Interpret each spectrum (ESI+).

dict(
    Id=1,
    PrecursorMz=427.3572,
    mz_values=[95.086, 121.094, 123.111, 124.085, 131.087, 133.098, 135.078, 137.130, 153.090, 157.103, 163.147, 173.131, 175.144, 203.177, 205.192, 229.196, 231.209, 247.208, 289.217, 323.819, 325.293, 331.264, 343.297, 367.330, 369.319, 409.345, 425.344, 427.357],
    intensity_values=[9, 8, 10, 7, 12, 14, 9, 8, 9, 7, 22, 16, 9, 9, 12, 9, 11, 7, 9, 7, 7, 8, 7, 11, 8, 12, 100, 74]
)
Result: Ion formula probably C29H47O2+. RT = 469 s

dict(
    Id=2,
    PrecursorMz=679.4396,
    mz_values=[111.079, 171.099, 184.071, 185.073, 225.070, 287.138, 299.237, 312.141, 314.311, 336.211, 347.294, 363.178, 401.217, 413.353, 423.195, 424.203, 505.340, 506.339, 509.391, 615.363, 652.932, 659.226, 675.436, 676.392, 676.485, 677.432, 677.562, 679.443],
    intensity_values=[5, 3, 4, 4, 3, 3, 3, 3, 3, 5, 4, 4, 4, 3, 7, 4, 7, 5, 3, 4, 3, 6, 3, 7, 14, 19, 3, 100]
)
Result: No confident match or formula. RT = 475 s

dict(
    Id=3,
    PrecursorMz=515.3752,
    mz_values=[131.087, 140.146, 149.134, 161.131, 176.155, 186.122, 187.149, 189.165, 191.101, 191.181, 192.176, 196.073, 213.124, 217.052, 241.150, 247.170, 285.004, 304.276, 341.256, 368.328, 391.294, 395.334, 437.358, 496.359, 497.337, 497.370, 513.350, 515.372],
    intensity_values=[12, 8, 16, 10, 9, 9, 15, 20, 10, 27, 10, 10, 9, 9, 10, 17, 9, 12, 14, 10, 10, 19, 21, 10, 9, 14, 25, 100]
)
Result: Ion formula probably C32H51O5+. This scan alone may not settle the call. RT = 462 s

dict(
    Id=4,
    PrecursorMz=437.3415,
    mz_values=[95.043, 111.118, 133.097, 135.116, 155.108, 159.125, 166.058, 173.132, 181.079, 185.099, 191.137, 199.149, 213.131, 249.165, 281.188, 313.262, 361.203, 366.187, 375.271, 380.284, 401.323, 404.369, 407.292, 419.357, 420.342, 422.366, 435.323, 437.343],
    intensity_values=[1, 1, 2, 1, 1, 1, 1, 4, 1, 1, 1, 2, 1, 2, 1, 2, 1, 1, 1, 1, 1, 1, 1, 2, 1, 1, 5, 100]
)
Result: Ion formula probably C30H45O2+. RT = 469 s

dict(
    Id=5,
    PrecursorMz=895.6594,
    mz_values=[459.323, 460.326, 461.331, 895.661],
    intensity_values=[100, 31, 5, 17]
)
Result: Ion formula probably C60H88NaO4+. Confidence 0.53. RT = 470 s

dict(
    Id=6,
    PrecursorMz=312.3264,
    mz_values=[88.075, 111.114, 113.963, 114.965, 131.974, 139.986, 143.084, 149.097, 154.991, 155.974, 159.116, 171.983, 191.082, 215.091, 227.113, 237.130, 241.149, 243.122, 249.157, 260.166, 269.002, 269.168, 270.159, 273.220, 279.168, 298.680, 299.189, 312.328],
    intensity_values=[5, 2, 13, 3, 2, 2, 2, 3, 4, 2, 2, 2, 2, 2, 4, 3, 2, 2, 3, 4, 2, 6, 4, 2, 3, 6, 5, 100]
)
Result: Small ions: 88.075 C4H10NO+. RT = 475 s

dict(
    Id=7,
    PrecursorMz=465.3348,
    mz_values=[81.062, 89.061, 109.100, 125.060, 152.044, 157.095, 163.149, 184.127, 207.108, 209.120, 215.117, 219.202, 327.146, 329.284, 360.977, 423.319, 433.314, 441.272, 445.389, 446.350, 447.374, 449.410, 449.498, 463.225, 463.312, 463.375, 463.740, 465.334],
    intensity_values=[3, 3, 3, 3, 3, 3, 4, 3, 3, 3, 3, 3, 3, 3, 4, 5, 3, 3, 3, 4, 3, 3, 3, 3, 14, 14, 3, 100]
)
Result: Ion formula probably C29H46NaO3+. This ion alone may not settle the call. RT = 465 s

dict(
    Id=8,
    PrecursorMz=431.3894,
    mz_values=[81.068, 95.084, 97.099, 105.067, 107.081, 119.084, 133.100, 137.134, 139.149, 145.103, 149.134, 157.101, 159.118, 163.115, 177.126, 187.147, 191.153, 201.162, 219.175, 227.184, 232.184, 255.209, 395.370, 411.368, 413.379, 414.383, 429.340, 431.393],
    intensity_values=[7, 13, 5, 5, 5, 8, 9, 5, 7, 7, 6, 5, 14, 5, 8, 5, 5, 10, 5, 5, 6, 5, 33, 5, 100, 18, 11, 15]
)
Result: The ion is C29H51O2+. This scan alone may not settle the call. Confidence 0.90. RT = 465 s.
Annotated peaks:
431.393: C29H51O2+ precursor
413.379: C29H49O+ (H2O lost)
219.175: C15H23O+
187.147: C14H19+
157.101: C12H13+

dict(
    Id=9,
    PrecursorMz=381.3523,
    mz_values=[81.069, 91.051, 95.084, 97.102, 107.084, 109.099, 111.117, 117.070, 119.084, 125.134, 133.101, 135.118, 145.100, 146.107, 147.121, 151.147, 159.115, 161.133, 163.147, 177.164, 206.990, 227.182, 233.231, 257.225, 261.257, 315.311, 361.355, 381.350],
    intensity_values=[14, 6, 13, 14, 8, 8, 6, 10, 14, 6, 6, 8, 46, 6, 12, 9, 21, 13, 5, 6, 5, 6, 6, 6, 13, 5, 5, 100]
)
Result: Ion formula probably C28H45+. RT = 479 s

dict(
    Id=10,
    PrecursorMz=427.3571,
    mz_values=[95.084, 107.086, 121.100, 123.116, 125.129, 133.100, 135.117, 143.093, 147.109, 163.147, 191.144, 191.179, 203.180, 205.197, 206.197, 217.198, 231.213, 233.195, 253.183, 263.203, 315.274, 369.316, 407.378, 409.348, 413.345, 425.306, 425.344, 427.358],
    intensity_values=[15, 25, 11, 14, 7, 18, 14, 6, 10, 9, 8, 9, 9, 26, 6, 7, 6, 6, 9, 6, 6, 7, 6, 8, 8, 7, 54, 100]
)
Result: The ion is C29H47O2+. RT = 468 s

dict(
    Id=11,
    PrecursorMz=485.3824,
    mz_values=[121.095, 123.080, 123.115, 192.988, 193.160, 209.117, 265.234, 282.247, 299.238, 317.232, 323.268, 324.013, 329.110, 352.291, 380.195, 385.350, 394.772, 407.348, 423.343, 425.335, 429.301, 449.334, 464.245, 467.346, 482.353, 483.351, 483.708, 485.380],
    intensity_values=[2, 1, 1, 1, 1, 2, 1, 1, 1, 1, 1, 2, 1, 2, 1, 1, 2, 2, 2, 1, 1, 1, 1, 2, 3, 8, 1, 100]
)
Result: Ion formula probably C26H54NaO6+. This scan alone may not settle the call. RT = 467 s

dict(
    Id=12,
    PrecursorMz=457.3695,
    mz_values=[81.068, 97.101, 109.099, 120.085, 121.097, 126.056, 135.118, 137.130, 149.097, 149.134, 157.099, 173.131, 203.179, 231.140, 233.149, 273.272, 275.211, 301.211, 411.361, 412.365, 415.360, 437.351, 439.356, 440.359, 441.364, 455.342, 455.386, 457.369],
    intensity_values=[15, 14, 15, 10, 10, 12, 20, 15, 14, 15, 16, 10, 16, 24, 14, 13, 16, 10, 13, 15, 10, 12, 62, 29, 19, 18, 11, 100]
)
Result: Ion formula probably C30H49O3+. RT = 476 s

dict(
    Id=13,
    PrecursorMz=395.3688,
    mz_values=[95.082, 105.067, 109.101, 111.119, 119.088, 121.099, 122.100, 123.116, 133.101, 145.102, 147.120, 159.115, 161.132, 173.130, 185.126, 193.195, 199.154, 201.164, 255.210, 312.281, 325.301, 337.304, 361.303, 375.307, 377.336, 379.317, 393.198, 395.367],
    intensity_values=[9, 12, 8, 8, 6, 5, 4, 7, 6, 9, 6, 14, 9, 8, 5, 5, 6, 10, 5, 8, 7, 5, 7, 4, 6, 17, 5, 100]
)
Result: Ion formula probably C29H47+. This scan alone may not settle the call. RT = 464 s

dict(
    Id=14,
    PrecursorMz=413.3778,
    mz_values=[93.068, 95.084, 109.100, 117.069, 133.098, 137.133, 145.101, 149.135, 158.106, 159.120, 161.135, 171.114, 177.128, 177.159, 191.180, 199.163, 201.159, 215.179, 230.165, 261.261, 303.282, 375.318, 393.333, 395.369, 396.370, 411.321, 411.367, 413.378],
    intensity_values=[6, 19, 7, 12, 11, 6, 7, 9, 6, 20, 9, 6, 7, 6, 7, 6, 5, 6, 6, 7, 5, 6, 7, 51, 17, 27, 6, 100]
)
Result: The ion is C29H49O+. RT = 463 s

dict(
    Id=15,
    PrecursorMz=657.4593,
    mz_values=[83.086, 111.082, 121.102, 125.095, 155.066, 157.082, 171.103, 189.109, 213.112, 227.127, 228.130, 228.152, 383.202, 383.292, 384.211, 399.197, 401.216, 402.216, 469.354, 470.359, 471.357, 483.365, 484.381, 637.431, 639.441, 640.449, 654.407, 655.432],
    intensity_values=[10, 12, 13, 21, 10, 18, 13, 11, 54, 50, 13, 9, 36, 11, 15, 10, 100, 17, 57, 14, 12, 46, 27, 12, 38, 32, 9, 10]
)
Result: The ion is C36H65O10+. This scan alone may not settle the call. RT = 473 s

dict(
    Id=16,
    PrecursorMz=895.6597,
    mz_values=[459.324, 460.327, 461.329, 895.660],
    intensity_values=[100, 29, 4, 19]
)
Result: Ion formula probably C60H88NaO4+. Confidence 0.53. RT = 472 s

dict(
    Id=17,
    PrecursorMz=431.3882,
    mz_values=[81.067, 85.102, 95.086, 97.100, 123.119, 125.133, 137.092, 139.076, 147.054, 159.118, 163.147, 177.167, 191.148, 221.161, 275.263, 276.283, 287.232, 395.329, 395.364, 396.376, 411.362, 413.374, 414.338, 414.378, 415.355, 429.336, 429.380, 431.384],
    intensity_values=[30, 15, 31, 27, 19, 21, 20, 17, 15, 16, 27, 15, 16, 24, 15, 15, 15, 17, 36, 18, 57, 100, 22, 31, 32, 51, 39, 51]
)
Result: Ion formula probably C29H51O2+. RT = 466 s

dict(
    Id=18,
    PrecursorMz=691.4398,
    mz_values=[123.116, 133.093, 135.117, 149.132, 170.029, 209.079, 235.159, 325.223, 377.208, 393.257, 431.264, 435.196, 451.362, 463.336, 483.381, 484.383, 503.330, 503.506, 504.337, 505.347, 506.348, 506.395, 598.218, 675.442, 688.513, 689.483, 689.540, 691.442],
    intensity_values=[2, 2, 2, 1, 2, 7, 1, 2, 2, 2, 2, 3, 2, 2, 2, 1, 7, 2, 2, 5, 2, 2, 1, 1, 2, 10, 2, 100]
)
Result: Small ions: 149.132 C11H17+, 135.117 C10H15+, 123.116 C9H15+. RT = 479 s

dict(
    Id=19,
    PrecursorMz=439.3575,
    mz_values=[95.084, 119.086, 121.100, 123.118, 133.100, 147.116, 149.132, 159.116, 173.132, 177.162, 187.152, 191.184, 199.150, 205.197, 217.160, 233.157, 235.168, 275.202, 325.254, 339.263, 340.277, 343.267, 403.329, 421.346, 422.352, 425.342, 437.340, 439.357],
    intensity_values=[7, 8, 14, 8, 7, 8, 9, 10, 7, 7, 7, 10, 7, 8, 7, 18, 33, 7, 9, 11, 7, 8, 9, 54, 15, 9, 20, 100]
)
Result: The ion is C30H47O2+. RT = 463 s
